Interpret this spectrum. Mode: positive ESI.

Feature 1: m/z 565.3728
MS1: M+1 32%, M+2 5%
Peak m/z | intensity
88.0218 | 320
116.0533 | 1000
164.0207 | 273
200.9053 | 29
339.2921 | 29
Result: Tentative formulas, best first: C28H57N2O5S2+, score 0.65. If C28H57N2O5S2+: peaks explained: 164.0207 C5H10NOS2+, 116.0533 C5H10NS+, 88.0218 C3H6NS+. Elutes at 3.4 min. Energy setting: 30.

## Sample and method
Organism: Homo sapiens
Instrument: Thermo Q Exactive Plus Orbitrap
Study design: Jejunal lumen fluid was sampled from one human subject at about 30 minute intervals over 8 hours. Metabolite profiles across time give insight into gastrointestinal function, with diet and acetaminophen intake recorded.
Time: time point 8
Material: jejunum lumen supernatant
Method: CSH, positive mode
This injection: factor: Time point 8
Project: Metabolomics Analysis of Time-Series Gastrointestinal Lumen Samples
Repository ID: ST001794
